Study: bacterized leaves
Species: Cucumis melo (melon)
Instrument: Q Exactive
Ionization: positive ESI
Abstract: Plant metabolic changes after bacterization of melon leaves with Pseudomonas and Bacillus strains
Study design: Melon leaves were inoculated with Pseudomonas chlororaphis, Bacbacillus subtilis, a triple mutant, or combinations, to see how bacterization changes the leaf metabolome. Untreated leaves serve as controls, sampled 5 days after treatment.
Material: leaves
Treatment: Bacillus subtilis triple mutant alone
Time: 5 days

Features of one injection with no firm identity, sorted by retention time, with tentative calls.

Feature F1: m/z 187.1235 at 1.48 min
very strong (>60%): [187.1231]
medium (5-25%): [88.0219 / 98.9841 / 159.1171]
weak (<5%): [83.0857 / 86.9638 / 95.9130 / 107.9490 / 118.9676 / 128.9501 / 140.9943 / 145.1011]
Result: Fragments with one fitting formula: 159.1171 C12H15+, 145.1011 C11H13+, 83.0857 C6H11+. No formula scored well. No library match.

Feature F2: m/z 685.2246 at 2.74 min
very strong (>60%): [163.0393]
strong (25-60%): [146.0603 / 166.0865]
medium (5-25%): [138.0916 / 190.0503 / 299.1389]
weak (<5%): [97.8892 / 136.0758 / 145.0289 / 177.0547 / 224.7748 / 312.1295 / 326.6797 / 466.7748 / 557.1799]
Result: Fragments with one fitting formula: 138.0916 C8H12NO+. Ranked ion formulas (unconfirmed): C33H37N2O14+ (score 0.29, explains 85%). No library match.

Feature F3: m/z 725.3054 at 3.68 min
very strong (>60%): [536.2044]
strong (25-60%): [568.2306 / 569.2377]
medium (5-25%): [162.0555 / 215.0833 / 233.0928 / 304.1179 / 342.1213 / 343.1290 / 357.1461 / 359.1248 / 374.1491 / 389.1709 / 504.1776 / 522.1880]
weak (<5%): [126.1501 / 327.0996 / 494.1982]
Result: Ranked ion formulas (unconfirmed): C39H46N2NaO10+ (score 0.33, explains 97%). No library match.

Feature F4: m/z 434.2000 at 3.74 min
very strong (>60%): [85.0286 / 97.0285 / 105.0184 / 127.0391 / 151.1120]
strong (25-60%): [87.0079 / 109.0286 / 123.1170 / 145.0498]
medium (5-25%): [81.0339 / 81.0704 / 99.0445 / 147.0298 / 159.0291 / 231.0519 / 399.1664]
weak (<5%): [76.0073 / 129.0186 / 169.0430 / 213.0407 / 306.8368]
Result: Ranked ion formulas (unconfirmed): C23H32NO5S+ (score 0.53, explains 84%); C17H33NNaO10+ (score 0.24, explains 87%). Top candidate: [M+H]+ of C23H31NO5S. Under C23H32NO5S+: fragment formulas: 159.0291 C6H7O5+, 151.1120 C10H15O+, 147.0298 C5H7O5+, 145.0498 C6H9O4+, 129.0186 C5H5O4+, 127.0391 C6H7O3+, 123.1170 C9H15+, 109.0286 C6H5O2+, 105.0184 C3H5O4+, 99.0445 C5H7O2+, 97.0285 C5H5O2+, 87.0079 C3H3O3+, 85.0286 C4H5O2+, 81.0704 C6H9+, 81.0339 C5H5O+. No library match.

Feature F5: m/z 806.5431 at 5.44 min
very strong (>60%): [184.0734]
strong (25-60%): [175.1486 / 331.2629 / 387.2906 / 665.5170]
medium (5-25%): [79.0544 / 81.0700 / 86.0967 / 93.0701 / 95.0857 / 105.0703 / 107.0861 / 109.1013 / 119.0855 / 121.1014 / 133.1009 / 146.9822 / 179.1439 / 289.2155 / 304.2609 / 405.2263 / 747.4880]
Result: Fragments with one fitting formula: 133.1009 C10H13+, 121.1014 C9H13+, 119.0855 C9H11+, 109.1013 C8H13+, 107.0861 C8H11+, 105.0703 C8H9+, 95.0857 C7H11+, 93.0701 C7H9+, 86.0967 C5H12N+, 81.0700 C6H9+, 79.0544 C6H7+. No formula scored well. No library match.

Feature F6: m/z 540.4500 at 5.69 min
very strong (>60%): [89.0599 / 133.0859 / 340.3210]
strong (25-60%): [123.1169 [C9H15+] / 283.2641 [C18H35O2+]]
medium (5-25%): [81.0703 [C6H9+] / 85.1013 [C6H13+] / 102.0915 / 111.1171 [C8H15+] / 128.9685 / 143.1459 / 149.0813 [C6H13O4+] / 177.1126 / 314.7430]
Result: The ion is C28H62NO8+. Likely class: Organooxygen compounds. Estimated probability 0.99.

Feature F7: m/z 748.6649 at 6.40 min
very strong (>60%): [81.0701 [C6H9+] / 95.0856 [C7H11+]]
strong (25-60%): [93.0701 [C7H9+] / 107.0859 [C8H11+] / 109.1013 [C8H13+] / 119.0855 [C9H11+] / 121.1012 [C9H13+] / 133.1010 [C10H13+] / 135.1169 [C10H15+] / 147.1169 [C11H15+] / 159.1172 [C12H15+]]
medium (5-25%): [83.0858 [C6H11+] / 105.0700 [C8H9+] / 123.1172 [C9H15+] / 137.1324 [C10H17+] / 145.1012 [C11H13+] / 149.1326 [C11H17+] / 161.1328 [C12H17+] / 173.1329 [C13H17+] / 175.1478 [C13H19+] / 187.1483 [C14H19+] / 215.1786]
Result: Best ion formula, uncertain: C50H86NO3+. Estimated probability 0.58.

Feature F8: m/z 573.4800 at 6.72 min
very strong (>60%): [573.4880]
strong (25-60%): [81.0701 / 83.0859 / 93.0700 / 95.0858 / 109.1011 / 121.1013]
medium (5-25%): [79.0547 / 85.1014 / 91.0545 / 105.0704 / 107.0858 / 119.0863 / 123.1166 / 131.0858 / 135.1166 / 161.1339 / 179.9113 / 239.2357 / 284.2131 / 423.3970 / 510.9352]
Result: Fragments with one fitting formula: 135.1166 C10H15+, 131.0858 C10H11+, 123.1166 C9H15+, 121.1013 C9H13+, 109.1011 C8H13+, 107.0858 C8H11+, 105.0704 C8H9+, 95.0858 C7H11+, 93.0700 C7H9+, 91.0545 C7H7+, 85.1014 C6H13+, 83.0859 C6H11+, 81.0701 C6H9+, 79.0547 C6H7+. Commonly read as 91.0545 (benzyl or tropylium), though other structures fit. No formula scored well. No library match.

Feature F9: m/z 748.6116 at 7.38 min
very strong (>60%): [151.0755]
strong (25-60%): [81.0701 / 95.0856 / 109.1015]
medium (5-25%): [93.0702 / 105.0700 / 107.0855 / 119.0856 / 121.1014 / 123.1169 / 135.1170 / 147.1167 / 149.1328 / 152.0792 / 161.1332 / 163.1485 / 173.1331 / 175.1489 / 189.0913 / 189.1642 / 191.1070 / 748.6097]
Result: Fragments with one fitting formula: 173.1331 C13H17+, 163.1485 C12H19+, 161.1332 C12H17+, 149.1328 C11H17+, 147.1167 C11H15+, 135.1170 C10H15+, 123.1169 C9H15+, 121.1014 C9H13+, 119.0856 C9H11+, 109.1015 C8H13+, 107.0855 C8H11+, 105.0700 C8H9+, 95.0856 C7H11+, 93.0702 C7H9+, 81.0701 C6H9+. Ranked ion formulas (unconfirmed): C45H82NO7+ (score 0.31, explains 96%). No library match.
